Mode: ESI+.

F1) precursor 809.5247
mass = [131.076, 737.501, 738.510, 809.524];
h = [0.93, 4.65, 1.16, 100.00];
assignment = ["", "C36H74NaO13+ (C3H4O2 lost)", "", "C39H78NaO15+ (precursor)"]
ID: Tentative composition C39H78NaO15+. Another ion of the same compound would help confirm this. It comes off at 6.6 min.

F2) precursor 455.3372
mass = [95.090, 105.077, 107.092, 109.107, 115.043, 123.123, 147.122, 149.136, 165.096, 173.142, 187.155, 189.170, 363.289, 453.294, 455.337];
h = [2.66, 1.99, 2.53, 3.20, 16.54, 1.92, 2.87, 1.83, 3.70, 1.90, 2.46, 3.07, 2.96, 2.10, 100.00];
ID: Tentative composition C24H48NaO6+. This scan alone may not settle the call. It comes off at 7.3 min.

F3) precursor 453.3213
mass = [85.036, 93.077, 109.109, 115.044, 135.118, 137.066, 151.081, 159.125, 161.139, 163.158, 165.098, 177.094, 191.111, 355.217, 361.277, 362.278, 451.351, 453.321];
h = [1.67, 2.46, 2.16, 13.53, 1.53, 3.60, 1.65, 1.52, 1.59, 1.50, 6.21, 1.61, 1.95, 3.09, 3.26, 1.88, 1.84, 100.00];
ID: Tentative composition C24H46NaO6+. This scan alone may not settle the call. It comes off at 6.9 min.

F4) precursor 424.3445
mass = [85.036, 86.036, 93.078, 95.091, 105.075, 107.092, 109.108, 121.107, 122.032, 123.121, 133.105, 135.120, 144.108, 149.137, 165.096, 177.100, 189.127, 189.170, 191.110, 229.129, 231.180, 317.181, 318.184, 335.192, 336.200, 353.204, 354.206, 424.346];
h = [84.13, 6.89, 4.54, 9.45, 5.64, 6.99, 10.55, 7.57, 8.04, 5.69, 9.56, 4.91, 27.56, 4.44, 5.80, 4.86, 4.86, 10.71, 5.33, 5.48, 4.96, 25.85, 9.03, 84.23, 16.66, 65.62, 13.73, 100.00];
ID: Tentative composition C25H46NO4+. Some main peaks are unassigned, so the spectrum may be mixed. It comes off at 6.7 min.

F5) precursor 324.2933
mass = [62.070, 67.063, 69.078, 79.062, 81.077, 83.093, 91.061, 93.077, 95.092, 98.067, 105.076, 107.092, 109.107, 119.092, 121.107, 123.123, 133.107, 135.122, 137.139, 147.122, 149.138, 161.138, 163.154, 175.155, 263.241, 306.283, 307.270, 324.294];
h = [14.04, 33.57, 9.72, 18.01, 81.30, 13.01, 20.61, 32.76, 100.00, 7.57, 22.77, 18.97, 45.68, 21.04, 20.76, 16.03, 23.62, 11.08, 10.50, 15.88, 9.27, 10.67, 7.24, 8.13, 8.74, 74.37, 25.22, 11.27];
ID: The ion is C20H38NO2+. This scan alone may not settle the call. Some main peaks are unassigned, so the spectrum may be mixed. It comes off at 7.3 min.

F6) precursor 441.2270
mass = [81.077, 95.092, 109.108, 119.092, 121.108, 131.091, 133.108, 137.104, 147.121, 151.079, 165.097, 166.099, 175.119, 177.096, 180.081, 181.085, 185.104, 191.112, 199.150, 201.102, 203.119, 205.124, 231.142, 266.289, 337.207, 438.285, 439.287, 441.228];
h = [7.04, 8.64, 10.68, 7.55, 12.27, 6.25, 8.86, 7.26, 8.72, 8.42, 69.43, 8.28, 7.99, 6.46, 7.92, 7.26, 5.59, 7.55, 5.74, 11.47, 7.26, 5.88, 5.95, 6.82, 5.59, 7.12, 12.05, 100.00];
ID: The ion is C24H34NaO6+. This scan alone may not settle the call. Some main peaks are unassigned, so the spectrum may be mixed. It comes off at 7.0 min.

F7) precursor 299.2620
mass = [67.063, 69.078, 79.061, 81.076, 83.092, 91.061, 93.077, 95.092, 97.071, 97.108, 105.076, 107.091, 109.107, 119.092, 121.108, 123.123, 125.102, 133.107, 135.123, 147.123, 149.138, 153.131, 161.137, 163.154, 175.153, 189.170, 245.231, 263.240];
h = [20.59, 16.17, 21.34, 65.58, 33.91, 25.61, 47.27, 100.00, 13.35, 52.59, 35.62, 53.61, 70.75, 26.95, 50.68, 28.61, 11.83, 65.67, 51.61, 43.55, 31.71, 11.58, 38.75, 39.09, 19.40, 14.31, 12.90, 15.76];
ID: The ion is C18H35O3+. Another ion of the same compound would help confirm this. Some main peaks are unassigned, so the spectrum may be mixed. It comes off at 6.8 min.

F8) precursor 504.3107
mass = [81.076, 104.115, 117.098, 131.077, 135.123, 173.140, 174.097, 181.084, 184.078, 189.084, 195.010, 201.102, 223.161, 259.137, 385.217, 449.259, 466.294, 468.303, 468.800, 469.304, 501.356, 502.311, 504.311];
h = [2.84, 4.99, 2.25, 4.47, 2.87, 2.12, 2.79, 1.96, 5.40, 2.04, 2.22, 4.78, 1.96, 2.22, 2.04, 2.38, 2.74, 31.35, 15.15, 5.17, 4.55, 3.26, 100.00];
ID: Tentative composition C25H47NO7P+. Possibly formed in the source. It comes off at 6.6 min.

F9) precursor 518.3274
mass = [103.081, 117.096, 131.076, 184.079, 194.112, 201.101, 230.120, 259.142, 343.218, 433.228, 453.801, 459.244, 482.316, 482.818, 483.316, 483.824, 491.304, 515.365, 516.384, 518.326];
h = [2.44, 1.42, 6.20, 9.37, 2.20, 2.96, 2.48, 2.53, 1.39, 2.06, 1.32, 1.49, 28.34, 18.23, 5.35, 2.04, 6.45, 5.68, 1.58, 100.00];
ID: Tentative composition C26H49NO7P+. This scan alone may not settle the call. It comes off at 7.0 min.

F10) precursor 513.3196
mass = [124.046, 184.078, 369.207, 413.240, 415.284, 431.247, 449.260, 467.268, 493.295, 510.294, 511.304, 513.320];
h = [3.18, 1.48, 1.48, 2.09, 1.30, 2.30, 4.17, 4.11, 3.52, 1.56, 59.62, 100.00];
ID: Candidate ion formulas, none certain: C26H45N2O8+ (score 0.26, explains 86%). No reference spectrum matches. It comes off at 6.5 min.

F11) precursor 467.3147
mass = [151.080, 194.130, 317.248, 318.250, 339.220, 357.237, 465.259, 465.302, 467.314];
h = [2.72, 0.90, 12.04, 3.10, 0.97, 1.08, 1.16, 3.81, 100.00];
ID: Tentative composition C28H44NaO4+. This scan alone may not settle the call. It comes off at 7.2 min.

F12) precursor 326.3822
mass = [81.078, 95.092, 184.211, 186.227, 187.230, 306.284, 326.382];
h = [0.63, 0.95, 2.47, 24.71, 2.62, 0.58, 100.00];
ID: Tentative composition C22H48N+. This scan alone may not settle the call. It comes off at 7.4 min.

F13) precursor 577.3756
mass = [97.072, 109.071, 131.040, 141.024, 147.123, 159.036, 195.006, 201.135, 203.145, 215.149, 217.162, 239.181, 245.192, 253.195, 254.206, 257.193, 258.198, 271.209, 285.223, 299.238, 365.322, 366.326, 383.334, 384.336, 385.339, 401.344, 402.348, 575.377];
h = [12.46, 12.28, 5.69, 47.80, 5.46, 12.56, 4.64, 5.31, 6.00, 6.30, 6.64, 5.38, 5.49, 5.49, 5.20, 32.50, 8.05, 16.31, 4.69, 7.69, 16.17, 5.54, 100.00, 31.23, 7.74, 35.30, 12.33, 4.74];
assignment = ["", "", "", "", "", "", "", "", "C14H19O+", "", "C15H21O+", "C18H23+", "C17H25O+", "C19H25+", "", "C18H25O+", "", "C19H27O+", "C20H29O+", "C21H31O+", "C27H41+", "", "C27H43O+", "", "", "C27H45O2+", "", ""]
ID: C33H53O8+; most likely C33H52O8 as [M+H]+. No structure assigned. Class: Steroids and steroid derivatives. It comes off at 6.5 min.

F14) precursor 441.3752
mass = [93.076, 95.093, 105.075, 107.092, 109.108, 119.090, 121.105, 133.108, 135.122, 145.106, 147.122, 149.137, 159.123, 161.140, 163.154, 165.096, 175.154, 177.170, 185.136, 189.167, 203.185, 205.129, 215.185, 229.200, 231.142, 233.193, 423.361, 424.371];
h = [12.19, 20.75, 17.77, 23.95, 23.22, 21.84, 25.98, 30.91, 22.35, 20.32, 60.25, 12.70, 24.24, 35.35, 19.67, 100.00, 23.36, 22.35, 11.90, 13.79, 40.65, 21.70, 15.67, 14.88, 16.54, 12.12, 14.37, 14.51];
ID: Tentative composition C30H49O2+. Some main peaks are unassigned, so the spectrum may be mixed. It comes off at 7.6 min.

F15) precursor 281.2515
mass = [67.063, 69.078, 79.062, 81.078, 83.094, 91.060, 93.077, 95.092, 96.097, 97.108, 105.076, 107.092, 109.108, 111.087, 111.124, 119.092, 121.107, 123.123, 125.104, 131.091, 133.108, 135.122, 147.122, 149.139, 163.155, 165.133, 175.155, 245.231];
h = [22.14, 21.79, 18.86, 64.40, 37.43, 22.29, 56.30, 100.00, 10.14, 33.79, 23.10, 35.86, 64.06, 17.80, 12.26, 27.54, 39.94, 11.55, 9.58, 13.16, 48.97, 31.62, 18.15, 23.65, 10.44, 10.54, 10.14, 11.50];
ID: The ion is C18H33O2+. Some main peaks are unassigned, so the spectrum may be mixed. It comes off at 6.8 min.

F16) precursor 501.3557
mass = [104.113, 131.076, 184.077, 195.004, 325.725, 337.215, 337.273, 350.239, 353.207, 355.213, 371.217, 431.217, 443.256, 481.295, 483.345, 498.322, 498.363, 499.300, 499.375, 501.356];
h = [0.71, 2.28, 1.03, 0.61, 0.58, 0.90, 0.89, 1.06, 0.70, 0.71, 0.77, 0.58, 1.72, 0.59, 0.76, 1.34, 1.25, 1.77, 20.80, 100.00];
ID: Tentative composition C29H50NaO5+. Another ion of the same compound would help confirm this. It comes off at 6.8 min.

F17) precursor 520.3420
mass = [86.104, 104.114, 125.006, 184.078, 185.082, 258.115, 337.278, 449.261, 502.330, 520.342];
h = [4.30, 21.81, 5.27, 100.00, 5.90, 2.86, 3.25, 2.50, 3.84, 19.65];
assignment = ["", "", "", "C12H10NO+", "", "", "", "", "", "C26H51NO7P+ (precursor)"]
ID: C26H51NO7P+; most likely C26H50NO7P as [M+H]+. No structure assigned. Class: Glycerophospholipids. It comes off at 6.4 min.

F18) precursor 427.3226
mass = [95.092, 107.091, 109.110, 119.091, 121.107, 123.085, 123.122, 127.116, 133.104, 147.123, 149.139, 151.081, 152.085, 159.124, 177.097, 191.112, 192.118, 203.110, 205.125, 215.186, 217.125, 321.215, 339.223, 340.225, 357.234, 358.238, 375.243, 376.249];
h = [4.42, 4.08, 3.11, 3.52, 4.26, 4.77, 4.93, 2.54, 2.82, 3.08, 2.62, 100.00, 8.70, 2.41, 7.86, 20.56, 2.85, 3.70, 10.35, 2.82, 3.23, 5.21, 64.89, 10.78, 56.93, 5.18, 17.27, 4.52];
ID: C28H43O3+; most likely C28H42O3 as [M+H]+. No structure assigned. Some main peaks are unassigned, so the spectrum may be mixed. It comes off at 7.3 min.

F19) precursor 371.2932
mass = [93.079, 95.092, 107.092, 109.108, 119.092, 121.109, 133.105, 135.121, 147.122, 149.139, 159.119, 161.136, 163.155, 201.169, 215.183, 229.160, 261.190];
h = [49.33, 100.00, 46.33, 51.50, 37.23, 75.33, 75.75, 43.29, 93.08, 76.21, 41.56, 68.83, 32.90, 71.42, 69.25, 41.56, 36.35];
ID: Tentative composition C25H39O2+. This scan alone may not settle the call. It comes off at 7.0 min.

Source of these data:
Source: Mus musculus
MS platform: impact
Preparation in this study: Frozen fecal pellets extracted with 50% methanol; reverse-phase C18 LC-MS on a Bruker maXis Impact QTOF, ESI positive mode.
Run details: extract: 50% methanol; material: feces; health: Chagas disease (infected); latitude and longitude as deposited: 32.84 N, 117.26 W; treatment: Trypanosoma cruzi infection (CL+Luc); time: day 10 post-infection; method: LC-MS C18 positive ESI, maXis Impact; infection phase: post
Repository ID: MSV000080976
